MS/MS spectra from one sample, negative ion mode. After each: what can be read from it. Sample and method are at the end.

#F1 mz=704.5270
227.2021:3 241.2181:2 255.2339:100[C16H31O2-] 269.2499:5[C17H33O2-] 448.3222:3 466.3325:7[C23H49NO6P-]
ID: Likely formula C38H76NO8P ([M-H]-, ion C38H75NO8P-). Confidence 0.85. The spectrum may be mixed. Retention time: 669 s. Energy setting: 25.

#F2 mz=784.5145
140.0115:3 196.0381:2 253.2188:4 255.2339:35[C16H31O2-] 281.2497:100[C18H33O2-] 434.2692:1 452.2803:5[C21H43NO7P-] 716.5269:33[C39H75NO8P- (CHNaO2 lost)] 784.5192:1[precursor]
ID: Tentatively the lipid PE 34:1 (C39H76NO8P, [M-H+HCOONa]-). This ion alone may not settle the call. Confidence 0.50. Retention time: 652 s. Energy setting: 25.

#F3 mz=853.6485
78.9581:7 168.0430:25[C4H11NO4P-] 330.8344:2 560.2419:2 736.7009:2 793.6252:100[C46H86N2O6P- (C2H4O2 lost)]
ID: Probably SM 42:4;O2, C47H89N2O6P, as [M+HCOO]-. Confidence 0.87. Retention time: 656 s. Energy setting: 25.

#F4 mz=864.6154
168.0441:2 229.1963:4[C17H25-] 283.2439:41[C21H31-] 283.2779:2 297.2235:2 327.2343:100[C22H31O2-] 329.2498:3 331.2661:3 357.2807:42[C24H37O2-] 405.2762:2 464.3188:4 476.3536:7[C25H51NO5P-] 494.3633:25[C25H53NO6P-] 804.5948:77[C47H83NO7P- (C2H4O2 lost)]
ID: Probably PC O-40:6, C48H86NO7P, as [M+HCOO]-. Confidence 0.71. Retention time: 660 s. Energy setting: 25.

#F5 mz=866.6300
303.2318:1 313.2914:2 329.2503:4 330.2526:4 331.2620:4 357.2815:100[C24H37O2-] 358.2844:1 377.2482:1 448.3229:4 466.3322:10[C23H49NO6P-] 806.6099:44[C47H85NO7P- (C2H4O2 lost)]
ID: Tentatively the lipid PC O-40:5 (C48H88NO7P, [M+HCOO]-). Confidence 0.64. Retention time: 667 s. Energy setting: 25.

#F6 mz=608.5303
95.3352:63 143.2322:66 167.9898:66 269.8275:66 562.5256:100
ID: Tentative composition C37H70NO5-. A better scan would help confirm this. Some main peaks are unassigned, so the spectrum may be mixed. Retention time: 658 s. Energy setting: 25.

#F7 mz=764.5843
227.2022:3 255.2338:100[C16H31O2-] 448.3218:2 466.3325:7[C23H49NO6P-] 704.5637:41[C39H79NO7P- (C2H4O2 lost)]
ID: Likely formula C40H82NO7P ([M+HCOO]-, ion C41H83NO9P-). Confidence 0.98. Retention time: 673 s. Energy setting: 25.

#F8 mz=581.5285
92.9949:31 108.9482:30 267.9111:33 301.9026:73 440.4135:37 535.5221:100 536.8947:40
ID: Tentative composition C35H69N2O4-. Some main peaks are unassigned, so the spectrum may be mixed. Retention time: 666 s. Energy setting: 25.

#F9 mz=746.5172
168.0430:6[C4H11NO4P-] 253.2183:13[C16H29O2-] 254.2210:11 255.2340:44[C16H31O2-] 256.2373:44 257.2411:16 281.2138:3 281.2496:90[C18H33O2-] 282.2530:100 283.2565:45 327.2341:20[C22H31O2-] 436.2842:8[C21H43NO6P-] 481.3154:5 482.3124:4
ID: Tentative composition C43H73NO7P-. Confidence 0.57. The spectrum may be mixed. Retention time: 647 s. Energy setting: 25.

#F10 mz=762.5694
255.2338:100[C16H31O2-] 329.2497:5[C22H33O2-] 375.2332:1 446.3037:3 450.2998:1 464.3171:8[C23H47NO6P-] 702.5474:33[C39H77NO7P- (C2H4O2 lost)]
ID: Likely formula C40H80NO7P ([M+HCOO]-, ion C41H81NO9P-). Likely class: Glycerophospholipids. Confidence 0.90. Retention time: 659 s. Energy setting: 25.

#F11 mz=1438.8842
83.0129:5 87.0080:58 89.0236:11 100.0397:10 101.0237:13 112.0398:6 113.0238:10[C3H3N3O2-•] 119.0342:7 126.0553:6 142.0504:10 143.0349:6[C6H7O4-] 290.0894:100[C11H16NO8-] 1147.7847:8 1438.8809:30[precursor]
ID: [M-H]- of C71H129N3O26; a weak lead is GM2 d20:1/20:0, CCCCCCCCCCCCCCCC=CC(O)C(COC1OC(CO)C(OC2OC(CO)C(OC3OC(CO)C(O)C(O)C3NC(C)=O)C(OC3(C(=O)O)CC(O)C(NC(C)=O)C(C(O)C(O)CO)O3)C2O)C(O)C1O)NC(=O)CCCCCCCCCCCCCCCCCCC or something close to it. Confidence 0.52. Retention time: 664 s. Energy setting: 25.
Ranked candidates for C71H129N3O26 [M-H]-: GM2 d18:1/22:0, CCCCCCCCCCCCCC=CC(O)C(COC1OC(CO)C(OC2OC(CO)C(OC3OC(CO)C(O)C(O)C3NC(C)=O)C(OC3(C(=O)O)CC(O)C(NC(C)=O)C(C(O)C(O)CO)O3)C2O)C(O)C1O)NC(=O)CCCCCCCCCCCCCCCCCCCCC: 0.30; GM2 d20:1/20:0, CCCCCCCCCCCCCCCC=CC(O)C(COC1OC(CO)C(OC2OC(CO)C(OC3OC(CO)C(O)C(O)C3NC(C)=O)C(OC3(C(=O)O)CC(O)C(NC(C)=O)C(C(O)C(O)CO)O3)C2O)C(O)C1O)NC(=O)CCCCCCCCCCCCCCCCCCC: 0.08; something else: 0.62

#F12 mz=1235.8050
83.0130:3 87.0080:36 89.0237:3 101.0236:3 113.0239:4[C5H5O3-] 119.0346:2 126.0557:3 138.0562:2 142.0508:5[C6H8NO3-] 154.0506:3 168.0670:3 170.0458:4[C7H8NO4-] 290.0894:100[C11H16NO8-] 1235.8062:24[precursor]
ID: Likely formula C63H116N2O21 ([M-H]-, ion C63H115N2O21-). Confidence 0.95. Retention time: 670 s. Energy setting: 25.
Ranked candidates for C63H116N2O21 [M-H]-: GM3 d18:1/22:0, CCCCCCCCCCCCCC=CC(O)C(COC1OC(CO)C(OC2OC(CO)C(O)C(OC3(C(=O)O)CC(O)C(NC(C)=O)C(C(O)C(O)CO)O3)C2O)C(O)C1O)NC(=O)CCCCCCCCCCCCCCCCCCCCC: 0.20; GM3 d20:0/20:1, CCCCCCCCC=CCCCCCCCCCC(=O)NC(COC1OC(CO)C(OC2OC(CO)C(O)C(OC3(C(=O)O)CC(O)C(NC(C)=O)C(C(O)C(O)CO)O3)C2O)C(O)C1O)C(O)CCCCCCCCCCCCCCCCC: 0.15; CCCCCCCCCCCCCCCCCC=CC(O)C(COC1OC(CO)C(OC2OC(CO)C(O)C(OC3(C(=O)O)CC(O)C(NC(C)=O)C(C(O)C(O)CO)O3)C2O)C(O)C1O)NC(=O)CCCCCCCCCCCCCCCCC: 0.04; CCCCCCCCCCCCCCCCCCCC=CC(O)C(COC1OC(CO)C(OC2OC(CO)C(O)C(OC3(C(=O)O)CC(O)C(NC(C)=O)C(C(O)C(O)CO)O3)C2O)C(O)C1O)NC(=O)CCCCCCCCCCCCCCC: 0.04; CCCCCCCCCCCC=CC(O)C(COC1OC(CO)C(OC2OC(CO)C(O)C(OC3(C(=O)O)CC(O)C(NC(C)=O)C(C(O)C(O)CO)O3)C2O)C(O)C1O)NC(=O)CCCCCCCCCCCCCCCCCCCCCCC: 0.03; something else: 0.54

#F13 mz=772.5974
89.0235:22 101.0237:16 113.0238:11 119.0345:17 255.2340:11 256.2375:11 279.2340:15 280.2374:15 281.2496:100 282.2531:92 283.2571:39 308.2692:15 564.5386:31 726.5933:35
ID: The ion is C43H82NO10-. Retention time: 658 s. Energy setting: 25.

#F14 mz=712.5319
140.0113:2 196.0384:1 253.2184:6[C16H29O2-] 267.2339:100[C17H31O2-] 279.2343:11[C18H31O2-] 281.2496:38[C18H33O2-] 430.2737:1 444.2892:3 448.2842:2 462.3007:7[C23H45NO6P-] 712.5319:22[precursor]
ID: Tentative composition C40H75NO7P-. Retention time: 661 s. Energy setting: 25.

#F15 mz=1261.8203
83.0130:3 87.0079:37 89.0234:4 101.0239:4 113.0235:4 119.0344:3 126.0552:5 138.0556:3 142.0509:8[C6H8NO3-] 143.0345:4 170.0457:4 290.0893:100[C11H16NO8-] 970.7292:3 1261.8199:26[precursor]
ID: Likely formula C65H118N2O21 ([M-H]-, ion C65H117N2O21-). Confidence 0.89. Retention time: 665 s. Energy setting: 25.
Ranked candidates for C65H118N2O21 [M-H]-: GM3 d18:1/24:1, CCCCCCCCC=CCCCCCCCCCCCCCC(=O)NC(COC1OC(CO)C(OC2OC(CO)C(O)C(OC3(C(=O)O)CC(O)C(NC(C)=O)C(C(O)C(O)CO)O3)C2O)C(O)C1O)C(O)C=CCCCCCCCCCCCCC: 0.18; GM3 d20:1/22:1, CCCCCCCCC=CCCCCCCCCCCCC(=O)NC(COC1OC(CO)C(OC2OC(CO)C(O)C(OC3(C(=O)O)CC(O)C(NC(C)=O)C(C(O)C(O)CO)O3)C2O)C(O)C1O)C(O)C=CCCCCCCCCCCCCCCC: 0.12; CCCCCCC=CCCCCCCCCCC(=O)NC(COC1OC(CO)C(OC2OC(CO)C(O)C(OC3(C(=O)O)CC(O)C(NC(C)=O)C(C(O)C(O)CO)O3)C2O)C(O)C1O)C(O)C=CCCCCCCCCCCCCCCCCCCC: 0.04; something else: 0.66

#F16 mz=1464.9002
83.0131:5 87.0079:53 89.0237:9 100.0397:8 101.0236:11 113.0237:8 119.0342:6 126.0552:7 142.0505:11[C6H8NO3-] 143.0345:6 202.0726:6[C8H12NO5-] 290.0893:100[C11H16NO8-] 1173.8057:6 1464.8994:27[precursor]
ID: Likely formula C73H131N3O26 ([M-H]-, ion C73H130N3O26-). Confidence 0.75. Retention time: 661 s. Energy setting: 25.
Ranked candidates for C73H131N3O26 [M-H]-: GM2 d18:1/24:1, CCCCCCCCC=CCCCCCCCCCCCCCC(=O)NC(COC1OC(CO)C(OC2OC(CO)C(OC3OC(CO)C(O)C(O)C3NC(C)=O)C(OC3(C(=O)O)CC(O)C(NC(C)=O)C(C(O)C(O)CO)O3)C2O)C(O)C1O)C(O)C=CCCCCCCCCCCCCC: 0.30; GM2 d20:0/22:2, CCCCCC=CCC=CCCCCCCCCCCCC(=O)NC(COC1OC(CO)C(OC2OC(CO)C(OC3OC(CO)C(O)C(O)C3NC(C)=O)C(OC3(C(=O)O)CC(O)C(NC(C)=O)C(C(O)C(O)CO)O3)C2O)C(O)C1O)C(O)CCCCCCCCCCCCCCCCC: 0.10; something else: 0.60

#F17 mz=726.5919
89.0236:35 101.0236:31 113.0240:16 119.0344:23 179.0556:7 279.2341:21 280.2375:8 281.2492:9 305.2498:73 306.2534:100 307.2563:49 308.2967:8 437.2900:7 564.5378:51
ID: The ion is C42H80NO8-. The spectrum may be mixed. Retention time: 653 s. Energy setting: 25.

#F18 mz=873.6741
78.9580:9 112.9257:2 112.9848:4 126.8963:2 168.0429:27[C4H11NO4P-] 281.2490:8[C18H33O2-] 282.2523:5 298.0028:3 563.2569:3 696.2913:3 757.6044:3 797.8162:3 813.6529:100[C46H90N2O7P- (C2H4O2 lost)]
ID: Probably SM 42:2;O3, C47H93N2O7P, as [M+HCOO]-. Confidence 0.82. Retention time: 664 s. Energy setting: 25.

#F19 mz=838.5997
152.9953:2 168.0419:2 255.2342:5[C16H31O2-] 281.2493:1 283.2653:3 287.2751:2 303.2337:4[C20H31O2-] 305.2498:18[C20H33O2-] 329.2472:2 331.2657:100[C22H35O2-] 419.2600:1 446.3083:4 464.3169:11[C23H47NO6P-] 778.5795:40[C45H81NO7P- (C2H4O2 lost)]
ID: Likely formula C46H84NO7P ([M+HCOO]-, ion C47H85NO9P-). Confidence 0.82. Retention time: 648 s. Energy setting: 25.

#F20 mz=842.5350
78.9582:5 168.0430:9 229.1975:5[C17H25-] 283.2439:44[C21H31-] 304.2384:4 305.2488:9[C20H33O2-] 306.2532:7 307.2570:3 327.1906:6 327.2345:100[C22H31O2-] 446.3072:7[C30H40NO2-] 464.3168:28 774.5473:59[C45H77NO7P- (CHNaO2 lost)] 782.6267:50
ID: Tentatively the lipid PE O-40:7 (C45H78NO7P, [M-H+HCOONa]-). This ion alone may not settle the call. Confidence 0.52. Retention time: 669 s. Energy setting: 25.

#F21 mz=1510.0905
140.0110:4 196.0380:3 253.2176:4 255.2331:4[C16H31O2-] 259.2452:5 281.2496:100[C18H33O2-] 283.2654:27[C18H35O2-] 303.2340:64[C20H31O2-] 329.2509:4 480.3113:5[C23H47NO7P-] 716.5220:6 742.5428:25 766.5424:28 792.5549:4
ID: Tentative composition C84H155N2O16P2-. This ion alone may not settle the call. Confidence 0.87. Retention time: 656 s. Energy setting: 25.

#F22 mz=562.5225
221.0586:6 235.2073:17[C16H27O-] 261.2236:15[C18H29O-] 265.2538:16[C18H33O-] 282.2823:22 283.2665:13 308.2970:73[C20H38NO-] 324.2929:11 530.4942:12 532.5086:13 562.5227:100[precursor]
ID: Tentatively the lipid Cer 36:2;O2 (C36H69NO3, [M-H]-). Confidence 0.50. Retention time: 654 s. Energy setting: 25.

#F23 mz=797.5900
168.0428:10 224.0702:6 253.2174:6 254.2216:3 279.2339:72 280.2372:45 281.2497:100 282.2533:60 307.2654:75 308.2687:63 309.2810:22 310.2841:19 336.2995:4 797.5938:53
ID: Probably PE 40:3, C45H84NO8P, as [M-H]-. What was isolated is the M+1 isotope of that ion. Confidence 0.84. Retention time: 650 s. Energy setting: 25.

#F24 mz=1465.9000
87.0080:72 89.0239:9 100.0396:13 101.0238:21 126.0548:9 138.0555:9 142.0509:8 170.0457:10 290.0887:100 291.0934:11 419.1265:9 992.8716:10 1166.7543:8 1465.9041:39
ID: Likely formula C73H131N3O26 ([M-H]-, ion C73H130N3O26-). What was isolated is the M+1 isotope of that ion. Confidence 0.70. Retention time: 675 s. Energy setting: 25.

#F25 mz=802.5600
253.2182:44[C16H29O2-] 255.2325:15 267.2343:96[C17H31O2-] 279.2343:76[C18H31O2-] 281.2496:92[C18H33O2-] 283.2440:20[C21H31-] 293.2500:32[C19H33O2-] 297.2816:16[C19H37O2-] 327.2338:67[C22H31O2-] 355.2653:13[C24H35O2-] 492.3492:25 701.5133:12[C39H74O8P-] 715.5314:15[C40H76O8P- (C3H5NO2 lost)] 742.5751:100
ID: The ion is C43H81NO10P-. Confidence 0.99. The spectrum may be mixed. Retention time: 655 s. Energy setting: 25.

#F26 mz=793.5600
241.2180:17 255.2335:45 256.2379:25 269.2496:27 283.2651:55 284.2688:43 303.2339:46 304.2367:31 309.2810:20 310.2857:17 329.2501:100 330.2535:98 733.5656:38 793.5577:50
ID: The ion is C45H79NO8P-. What was isolated is the M+1 isotope of that ion. Confidence 0.94. Retention time: 665 s. Energy setting: 25.

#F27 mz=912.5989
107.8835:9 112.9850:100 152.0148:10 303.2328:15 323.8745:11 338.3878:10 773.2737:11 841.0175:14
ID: Tentative composition C47H88NNaO12P-. This ion alone may not settle the call. Retention time: 669 s. Energy setting: 25.

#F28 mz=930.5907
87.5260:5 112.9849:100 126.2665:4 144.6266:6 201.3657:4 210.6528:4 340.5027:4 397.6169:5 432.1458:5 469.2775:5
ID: Tentative composition C52H85NO11P-. Some main peaks are unassigned, so the spectrum may be mixed. Retention time: 648 s. Energy setting: 25.

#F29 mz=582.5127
98.4833:25 100.3140:25 129.2866:24 218.5643:25 536.5074:100[C34H66NO3- (CH2O2 lost)]
ID: The ion is C35H68NO5-. A better scan would help confirm this. Confidence 0.98. Retention time: 655 s. Energy setting: 25.

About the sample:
Organism or sample type: Homo sapiens
MS platform: ABI Sciex 6600 TripleTOF
Strain: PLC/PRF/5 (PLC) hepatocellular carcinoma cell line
Material: Cultured cells
Genotype: wild type
Sample: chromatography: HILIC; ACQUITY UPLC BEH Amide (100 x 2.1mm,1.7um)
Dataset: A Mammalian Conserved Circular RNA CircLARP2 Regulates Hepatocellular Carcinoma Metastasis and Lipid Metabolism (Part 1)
